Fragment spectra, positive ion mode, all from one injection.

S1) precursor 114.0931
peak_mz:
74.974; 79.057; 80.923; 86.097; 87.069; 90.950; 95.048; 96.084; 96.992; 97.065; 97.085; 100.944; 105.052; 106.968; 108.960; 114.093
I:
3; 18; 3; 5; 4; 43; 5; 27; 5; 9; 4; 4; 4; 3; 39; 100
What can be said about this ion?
Neutral losses: NH3 to 97.065, H2O to 96.084, H2O + NH3 to 79.057. No formula scored well. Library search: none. RT = 1.0 min

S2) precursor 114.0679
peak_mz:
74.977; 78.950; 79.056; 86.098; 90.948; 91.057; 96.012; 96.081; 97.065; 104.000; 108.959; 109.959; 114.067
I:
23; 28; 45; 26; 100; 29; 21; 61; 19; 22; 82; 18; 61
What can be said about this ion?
No formula scored well. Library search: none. RT = 2.1 min

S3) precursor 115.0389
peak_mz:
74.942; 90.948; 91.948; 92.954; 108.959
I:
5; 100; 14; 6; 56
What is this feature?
Reads as inorganic or metal-containing ion. RT = 0.5 min

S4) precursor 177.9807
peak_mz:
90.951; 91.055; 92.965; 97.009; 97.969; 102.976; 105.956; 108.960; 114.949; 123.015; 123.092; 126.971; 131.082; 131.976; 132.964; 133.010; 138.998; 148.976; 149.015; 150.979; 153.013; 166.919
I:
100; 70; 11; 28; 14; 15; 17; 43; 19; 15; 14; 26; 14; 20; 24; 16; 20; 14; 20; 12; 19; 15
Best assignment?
Neutral losses: CH2O2 to 131.976. No formula scored well. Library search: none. RT = 1.3 min

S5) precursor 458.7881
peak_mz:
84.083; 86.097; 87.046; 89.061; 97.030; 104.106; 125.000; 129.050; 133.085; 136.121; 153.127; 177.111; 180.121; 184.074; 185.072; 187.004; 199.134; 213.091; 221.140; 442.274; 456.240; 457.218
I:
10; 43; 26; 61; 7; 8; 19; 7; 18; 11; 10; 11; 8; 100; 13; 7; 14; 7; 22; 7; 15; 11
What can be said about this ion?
No formula scored well. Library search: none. RT = 2.5 min

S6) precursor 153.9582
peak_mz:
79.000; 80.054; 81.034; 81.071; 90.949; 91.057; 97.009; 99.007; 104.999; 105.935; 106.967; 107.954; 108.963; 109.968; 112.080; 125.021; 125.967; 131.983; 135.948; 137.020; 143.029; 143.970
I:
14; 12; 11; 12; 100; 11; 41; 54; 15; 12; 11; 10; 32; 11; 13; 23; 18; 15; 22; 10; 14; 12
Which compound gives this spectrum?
Neutral losses: H2O to 135.948, CH2O2 to 107.954. No formula scored well. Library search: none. RT = 1.5 min

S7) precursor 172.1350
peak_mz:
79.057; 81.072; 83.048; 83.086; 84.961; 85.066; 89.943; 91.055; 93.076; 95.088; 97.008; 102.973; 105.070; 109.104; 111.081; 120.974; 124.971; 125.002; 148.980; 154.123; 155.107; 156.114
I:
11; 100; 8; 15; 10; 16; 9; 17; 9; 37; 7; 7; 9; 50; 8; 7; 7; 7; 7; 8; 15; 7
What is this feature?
Neutral losses: NH3 to 155.107, C3H9NO2 to 81.072. No formula scored well. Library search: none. RT = 2.4 min

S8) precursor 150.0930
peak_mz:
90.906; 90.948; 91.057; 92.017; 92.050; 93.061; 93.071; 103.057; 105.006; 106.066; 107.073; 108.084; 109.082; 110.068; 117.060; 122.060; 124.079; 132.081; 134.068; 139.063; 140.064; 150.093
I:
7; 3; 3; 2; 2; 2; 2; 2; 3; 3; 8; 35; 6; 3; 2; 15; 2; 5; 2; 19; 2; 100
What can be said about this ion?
Neutral losses: C2H2O to 108.084. No formula scored well. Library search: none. RT = 0.4 min

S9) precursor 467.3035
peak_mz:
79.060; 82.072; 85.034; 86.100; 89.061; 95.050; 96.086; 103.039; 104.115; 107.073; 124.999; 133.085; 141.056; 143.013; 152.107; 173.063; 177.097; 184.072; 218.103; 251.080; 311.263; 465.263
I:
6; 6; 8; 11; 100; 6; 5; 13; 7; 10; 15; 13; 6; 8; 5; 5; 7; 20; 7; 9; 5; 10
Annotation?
No formula scored well. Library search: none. RT = 2.5 min

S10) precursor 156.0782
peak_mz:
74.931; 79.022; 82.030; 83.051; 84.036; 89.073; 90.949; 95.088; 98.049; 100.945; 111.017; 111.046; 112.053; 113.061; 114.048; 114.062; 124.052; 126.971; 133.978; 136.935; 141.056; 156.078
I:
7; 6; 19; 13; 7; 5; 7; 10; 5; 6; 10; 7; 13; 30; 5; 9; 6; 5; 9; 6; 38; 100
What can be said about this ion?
Ion formula probably C6H10N3O2+. RT = 0.4 min

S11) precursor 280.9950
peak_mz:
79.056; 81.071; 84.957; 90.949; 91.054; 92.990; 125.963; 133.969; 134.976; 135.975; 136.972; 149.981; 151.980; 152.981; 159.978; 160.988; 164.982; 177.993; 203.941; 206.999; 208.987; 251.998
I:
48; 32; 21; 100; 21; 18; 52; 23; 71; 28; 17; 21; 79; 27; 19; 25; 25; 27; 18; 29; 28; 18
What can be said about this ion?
No formula scored well. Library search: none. RT = 2.0 min

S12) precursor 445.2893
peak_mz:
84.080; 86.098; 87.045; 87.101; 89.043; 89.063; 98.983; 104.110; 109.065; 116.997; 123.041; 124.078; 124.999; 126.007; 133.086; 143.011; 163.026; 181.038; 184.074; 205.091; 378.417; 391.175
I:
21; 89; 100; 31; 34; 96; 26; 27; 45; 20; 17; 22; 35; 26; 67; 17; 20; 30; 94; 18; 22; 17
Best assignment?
No formula scored well. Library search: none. RT = 2.5 min

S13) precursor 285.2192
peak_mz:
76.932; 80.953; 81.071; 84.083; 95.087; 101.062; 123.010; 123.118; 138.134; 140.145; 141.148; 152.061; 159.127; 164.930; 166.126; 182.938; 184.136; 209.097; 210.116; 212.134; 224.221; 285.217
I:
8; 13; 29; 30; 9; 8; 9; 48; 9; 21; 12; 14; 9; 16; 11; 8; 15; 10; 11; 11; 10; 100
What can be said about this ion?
No formula scored well. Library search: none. RT = 0.4 min

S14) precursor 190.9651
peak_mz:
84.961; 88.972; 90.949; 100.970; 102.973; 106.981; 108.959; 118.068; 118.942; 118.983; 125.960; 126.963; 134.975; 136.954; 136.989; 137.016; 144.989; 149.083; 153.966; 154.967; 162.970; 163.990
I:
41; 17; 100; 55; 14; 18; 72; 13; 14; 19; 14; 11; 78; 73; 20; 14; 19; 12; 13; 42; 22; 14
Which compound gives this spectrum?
Reads as inorganic or metal-containing ion. This scan alone may not settle the call. RT = 1.0 min

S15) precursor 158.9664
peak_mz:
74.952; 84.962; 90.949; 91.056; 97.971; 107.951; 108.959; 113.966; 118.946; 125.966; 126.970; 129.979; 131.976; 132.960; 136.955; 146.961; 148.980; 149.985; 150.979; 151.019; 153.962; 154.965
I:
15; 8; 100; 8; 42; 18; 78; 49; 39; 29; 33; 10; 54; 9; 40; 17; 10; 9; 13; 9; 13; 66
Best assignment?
Reads as inorganic or metal-containing ion. RT = 1.0 min

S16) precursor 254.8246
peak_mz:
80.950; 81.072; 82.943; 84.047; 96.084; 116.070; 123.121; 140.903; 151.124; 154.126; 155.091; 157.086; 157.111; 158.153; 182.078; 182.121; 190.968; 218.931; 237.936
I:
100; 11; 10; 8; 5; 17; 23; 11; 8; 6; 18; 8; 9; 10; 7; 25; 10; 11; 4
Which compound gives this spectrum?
No formula scored well. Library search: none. RT = 0.4 min

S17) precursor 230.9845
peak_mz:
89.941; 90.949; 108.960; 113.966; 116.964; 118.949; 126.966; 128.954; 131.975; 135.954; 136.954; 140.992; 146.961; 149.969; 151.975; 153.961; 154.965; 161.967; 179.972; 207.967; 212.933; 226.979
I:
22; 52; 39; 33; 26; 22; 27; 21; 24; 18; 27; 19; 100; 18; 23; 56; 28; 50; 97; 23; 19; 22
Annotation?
Reads as inorganic or metal-containing ion. This scan alone may not settle the call. RT = 2.1 min

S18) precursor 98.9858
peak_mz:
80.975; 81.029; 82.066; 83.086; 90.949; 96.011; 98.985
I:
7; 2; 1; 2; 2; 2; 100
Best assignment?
Neutral losses: H2O to 80.975. No formula scored well. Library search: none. RT = 0.4 min

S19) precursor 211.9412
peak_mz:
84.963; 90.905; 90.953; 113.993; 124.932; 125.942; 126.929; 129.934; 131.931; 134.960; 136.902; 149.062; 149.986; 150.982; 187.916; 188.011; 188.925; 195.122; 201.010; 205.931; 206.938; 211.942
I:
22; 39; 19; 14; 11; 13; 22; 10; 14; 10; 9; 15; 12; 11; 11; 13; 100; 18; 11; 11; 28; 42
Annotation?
Neutral losses: C3H2O3 to 125.942. No formula scored well. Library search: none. RT = 0.6 min

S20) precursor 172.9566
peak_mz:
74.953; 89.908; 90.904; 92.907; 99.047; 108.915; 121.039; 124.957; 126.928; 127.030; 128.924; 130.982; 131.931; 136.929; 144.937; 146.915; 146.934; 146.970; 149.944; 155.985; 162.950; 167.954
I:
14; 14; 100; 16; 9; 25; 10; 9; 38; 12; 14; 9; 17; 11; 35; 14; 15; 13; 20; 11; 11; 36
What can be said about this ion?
Reads as inorganic or metal-containing ion. This scan alone may not settle the call. RT = 0.6 min

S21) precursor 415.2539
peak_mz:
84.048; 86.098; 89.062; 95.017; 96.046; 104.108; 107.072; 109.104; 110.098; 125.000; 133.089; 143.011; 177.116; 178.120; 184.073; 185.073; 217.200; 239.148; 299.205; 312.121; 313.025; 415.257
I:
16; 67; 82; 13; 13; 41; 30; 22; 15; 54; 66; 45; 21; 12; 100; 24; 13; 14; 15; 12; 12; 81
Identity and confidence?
No formula scored well. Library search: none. RT = 2.3 min

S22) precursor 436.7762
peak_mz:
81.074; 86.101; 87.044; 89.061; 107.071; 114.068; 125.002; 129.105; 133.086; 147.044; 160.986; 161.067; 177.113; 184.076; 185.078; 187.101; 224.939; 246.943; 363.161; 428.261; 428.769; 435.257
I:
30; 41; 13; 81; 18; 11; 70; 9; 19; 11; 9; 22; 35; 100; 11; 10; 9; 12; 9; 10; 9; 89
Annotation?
No formula scored well. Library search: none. RT = 2.5 min

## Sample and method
Organism or sample type: Mus musculus
MS platform: maXis
Study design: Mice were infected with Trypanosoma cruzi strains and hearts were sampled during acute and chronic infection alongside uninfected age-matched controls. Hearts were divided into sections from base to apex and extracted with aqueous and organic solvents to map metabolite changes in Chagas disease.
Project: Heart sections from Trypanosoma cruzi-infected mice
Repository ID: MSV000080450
